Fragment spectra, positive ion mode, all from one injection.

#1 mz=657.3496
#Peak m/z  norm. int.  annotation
147.0441  100  C9H7O2+
657.3498  70  C34H49N4O9+ precursor
204.1021  21  C12H14NO2+
129.1387  16  C7H17N2+
112.1120  15  C7H14N+
537.3042  8
275.1797  8  C21H23+
203.1206  8
84.0815  7  C5H10N+
155.1190  4
100.0765  4
148.0483  4
Call: Ion formula probably C34H49N4O9+. Confidence 0.74. RT 98 s.
Possible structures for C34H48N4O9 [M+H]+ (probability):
O=C1CC(c2ccc(O)cc2)NCCCNCCCCN(C(=O)C=Cc2ccc(OC3OC(CO)C(O)C(O)C3O)cc2)CCCN1 (in silico), p=0.11
O=C1CC(c2ccc(OC3OC(CO)C(O)C(O)C3O)cc2)NCCCNCCCCN(C(=O)C=Cc2ccc(O)cc2)CCCN1 (in silico), p=0.03
not listed, p=0.86

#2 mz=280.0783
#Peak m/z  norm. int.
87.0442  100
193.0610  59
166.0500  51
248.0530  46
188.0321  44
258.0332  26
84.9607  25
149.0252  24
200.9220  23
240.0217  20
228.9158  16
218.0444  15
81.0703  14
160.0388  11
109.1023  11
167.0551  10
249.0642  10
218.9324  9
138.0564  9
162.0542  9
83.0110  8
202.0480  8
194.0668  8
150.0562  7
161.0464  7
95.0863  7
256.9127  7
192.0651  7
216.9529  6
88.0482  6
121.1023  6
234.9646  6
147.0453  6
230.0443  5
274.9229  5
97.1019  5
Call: Mass differences fit CH4O to 248.0530. Fragments with one fitting formula: 97.1019 C7H13+, 95.0863 C7H11+, 87.0442 C4H7O2+, 81.0703 C6H9+. No confident formula. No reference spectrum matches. RT 94 s.

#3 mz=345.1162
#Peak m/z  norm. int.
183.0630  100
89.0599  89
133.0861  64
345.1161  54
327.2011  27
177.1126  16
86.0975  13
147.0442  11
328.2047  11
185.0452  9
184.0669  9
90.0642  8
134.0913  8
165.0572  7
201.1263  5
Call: Mass differences fit C6H10O5 to 183.0630. Fragments with one fitting formula: 89.0599 C4H9O2+, 86.0975 C5H12N+. Possible markers: 89.0599 (polyethylene glycol unit). No confident formula. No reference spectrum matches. RT 106 s.

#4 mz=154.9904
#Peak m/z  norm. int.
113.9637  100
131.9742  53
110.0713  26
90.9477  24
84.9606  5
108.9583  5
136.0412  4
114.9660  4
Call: Likely inorganic or metal-containing ion. Confidence 0.80. RT 97 s.

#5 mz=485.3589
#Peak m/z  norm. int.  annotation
102.0914  100  C5H12NO+
485.3589  82  C26H49N2O6+ precursor
302.2014  10
184.1708  5  C11H22NO+ (piece *C1CC(C)(C)N(CCO)C(C)(C)C1)
123.1180  4
84.0815  4  C5H10N+ tetrahydropyridinium (piperidine type)
103.0956  3
Call: Likely CC1(C)CC(OC(=O)CCC(=O)OC2CC(C)(C)N(CCO)C(C)(C)C2)CC(C)(C)N1CCO (C26H48N2O6, [M+H]+). Class: Piperidines. Confidence 0.71. RT 95 s.
Possible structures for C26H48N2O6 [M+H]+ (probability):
CC1(C)CC(OC(=O)CCC(=O)OC2CC(C)(C)N(CCO)C(C)(C)C2)CC(C)(C)N1CCO, p=0.71
CCON1C(C)(C)CC(OC(=O)CCC(=O)OC2CC(C)(C)N(OCC)C(C)(C)C2)CC1(C)C, p=0.04
not listed, p=0.25

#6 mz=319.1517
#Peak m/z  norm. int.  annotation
277.1294  100  C13H17N4O3+ loss of CH2N2
319.1514  72  C14H19N6O3+ precursor
302.1242  57  C14H16N5O3+ loss of NH3
259.1189  22  C13H15N4O2+ loss of CH4N2O
278.1323  19
303.1273  12
231.0767  10  C12H11N2O3+ loss of C2H8N4
233.1401  8  C12H17N4O+ loss of C2H2N2O2
284.1135  5  C14H14N5O2+ loss of H2O + NH3
132.0446  4
260.1239  4
Call: Ion formula probably C14H19N6O3+. Confidence 0.77. RT 102 s.

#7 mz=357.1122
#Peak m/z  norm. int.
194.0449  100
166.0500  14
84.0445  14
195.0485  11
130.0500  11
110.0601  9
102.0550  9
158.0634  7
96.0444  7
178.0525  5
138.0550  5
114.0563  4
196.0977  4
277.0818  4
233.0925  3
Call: Fragments with one fitting formula: 130.0500 C5H8NO3+, 102.0550 C4H8NO2+, 84.0445 C4H6NO+. Formula candidates: C15H21N2O6S+, score 0.19. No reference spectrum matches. RT 100 s.

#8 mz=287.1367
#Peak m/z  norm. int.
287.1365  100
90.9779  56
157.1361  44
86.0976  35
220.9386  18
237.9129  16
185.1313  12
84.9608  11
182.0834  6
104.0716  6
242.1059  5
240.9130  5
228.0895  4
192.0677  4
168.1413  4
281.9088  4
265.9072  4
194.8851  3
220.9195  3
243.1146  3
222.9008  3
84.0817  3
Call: Ion formula probably C14H20N2NaO3+. This scan alone may not settle the call. RT 98 s.

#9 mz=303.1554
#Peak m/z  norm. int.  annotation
166.0500  100  C8H8NO3+ loss of C5H15NO3
173.1286  18  C8H17N2O2+ loss of C5H6O4
86.0967  13  C5H12N+
167.0533  10
240.0219  5
185.1673  5
138.0568  4
123.0455  4
122.0607  3
Call: C13H23N2O6+; most likely C13H19NO6 as [M+NH4]+. No structure assigned. This scan alone may not settle the call. Confidence 0.71. RT 97 s.

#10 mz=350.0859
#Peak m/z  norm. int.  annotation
350.0852  100  C14H17NNaO8+ precursor
188.0323  16  C8H7NNaO3+ loss of C6H10O5
90.9777  13
185.0447  12  C8H9O5+ loss of C6H8NNaO3
153.0921  2  C9H13O2+ loss of C5H4NNaO6
135.0450  2  C8H7O2+
169.0185  2
Call: Ion formula probably C14H17NNaO8+. Confidence 0.67. RT 100 s.

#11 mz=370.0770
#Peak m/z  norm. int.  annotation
140.0708  100  C7H10NO2+
157.0132  81  C6H5O5+
139.0629  79  C7H9NO2+•
159.1039  40  C11H13N+•
175.0237  37  C6H7O6+ loss of C9H9NO4
124.0885  27
196.0637  22
209.0817  18  C11H13O4+ loss of C4H3NO6
178.0517  10
123.0452  9
223.0740  8
85.0657  7  C5H9O+
138.0568  7
86.0973  6
139.0036  6
150.0563  6
124.0405  6
141.0759  5
207.0669  5
162.0567  5
103.0759  5  C5H11O2+
208.0684  5
97.0746  4
122.0616  4
90.9791  4
108.9183  4
Call: C15H16NO10+; most likely C15H15NO10 as [M+H]+. No structure assigned. Confidence 0.87. RT 99 s.

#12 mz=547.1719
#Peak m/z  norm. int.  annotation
196.0427  100  C9H10NO2S+
191.0489  59
198.0226  30  C8H8NO3S+
251.0528  23  C16H11OS+
210.0258  22  C5H8NO8+
313.0904  21
144.0675  20  C9H8N2+•
233.0626  16
90.0558  9  C3H8NO2+
320.0963  8
197.0475  8
231.0470  8
166.0521  8
323.0733  7
130.0515  7
426.1027  7  C18H20NO11+ loss of C3H11N3S
138.0563  7
92.0172  6  C2H6NOS+
386.1056  6  C20H20NO5S+ loss of CH11N3O6
193.0665  5
368.0950  5
183.2040  5
147.0454  4
202.7908  4
144.0563  4  C8H6N3+
235.0243  4
84.0454  4
Call: Ion formula probably C21H31N4O11S+. Confidence 0.63. RT 104 s.

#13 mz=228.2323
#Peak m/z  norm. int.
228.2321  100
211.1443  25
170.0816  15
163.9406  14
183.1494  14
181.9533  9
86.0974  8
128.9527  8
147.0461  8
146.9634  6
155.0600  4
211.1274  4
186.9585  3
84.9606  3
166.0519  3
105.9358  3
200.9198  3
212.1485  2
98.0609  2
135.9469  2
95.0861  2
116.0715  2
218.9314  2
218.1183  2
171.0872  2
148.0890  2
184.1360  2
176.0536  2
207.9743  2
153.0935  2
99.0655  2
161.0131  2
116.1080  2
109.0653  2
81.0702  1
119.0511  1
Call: Ion formula probably C14H30NO+. This scan alone may not settle the call. RT 94 s.

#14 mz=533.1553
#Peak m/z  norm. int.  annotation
196.0428  100  C9H10NO2S+
177.0330  81
210.0221  46  C9H8NO3S+
198.0221  39  C8H8NO3S+
251.0483  34
179.0487  28
299.0693  25  C12H15N2O5S+
130.0500  23  C5H8NO3+
166.0501  21  C8H8NO3+
138.0550  16  C7H8NO2+
337.0481  15  C14H13N2O6S+ loss of C6H16N2O5
354.0756  14  C14H16N3O6S+ loss of C6H13NO5
231.0434  14
458.1226  14  C18H24N3O9S+ loss of C2H5NO2
162.0222  13  C5H8NO3S+
233.0593  13
170.0271  13  C7H8NO2S+
309.0536  11  C13H13N2O5S+
197.0458  10
426.0959  10  C17H20N3O8S+ loss of C3H9NO3
131.0450  10  C4H7N2O3+
84.0445  9  C4H6NO+
252.0302  8
234.0222  8  C11H8NO3S+
404.1125  8  C15H22N3O8S+ loss of C5H7NO3
76.0218  8  C2H6NS+
262.0170  7
372.0860  7  C14H18N3O7S+ loss of C6H11NO4
199.0712  7  C8H11N2O4+
172.0429  7  C7H10NO2S+
288.0648  7
306.0749  7
178.0357  7
224.0381  7  C10H10NO3S+
211.0251  6
129.0660  6  C5H9N2O2+
Call: C20H29N4O11S+; most likely C20H28N4O11S as [M+H]+. No structure assigned. Class: Carboxylic acids and derivatives. Confidence 0.81. RT 101 s.

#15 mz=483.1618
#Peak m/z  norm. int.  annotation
138.0551  100  C7H8NO2+
258.0759  61  C14H12NO4+
166.0501  50  C8H8NO3+
196.0606  38  C9H10NO4+
290.1020  32  C15H16NO5+ loss of C6H11NO6
110.0603  26  C6H8NO+
230.0815  25  C13H12NO3+
238.0714  23  C11H12NO5+
224.0557  16  C10H10NO5+
271.0713  16  C14H11N2O4+
203.0701  13  C12H11O3+
259.0808  13
363.1190  13  C17H19N2O7+ loss of C4H8O4
359.0879  12
152.0710  12  C8H10NO2+
327.0661  11  C9H15N2O11+ loss of C12H12
208.0605  11  C10H10NO4+
275.1038  11  C14H15N2O4+
405.0919  10  C18H17N2O9+ loss of C3H10O2
328.0826  9
139.0590  9
276.0908  9
331.0935  9  C16H15N2O6+ loss of C5H12O5
387.0898  9
285.0889  9  C15H13N2O4+ loss of C6H14O7
314.0705  8  C9H16NO11+ loss of C12H11N
299.0670  8
346.0992  8
168.0680  8
313.0805  8
175.0778  7
240.0904  7
300.0907  6
75.0450  6  C3H7O2+
327.1034  6  C10H19N2O10+ loss of C11H8O
286.0746  5
Call: Ion formula probably C21H27N2O11+. Confidence 0.62. RT 102 s.

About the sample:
Organism: Zea mays
Acquired on: Q-Exactive
Preparation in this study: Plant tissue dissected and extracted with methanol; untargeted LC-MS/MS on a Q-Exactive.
Material: corn plant tissue
Treatment: untreated control
Extract: methanol
Project: Corn-Bacillus Interaction V
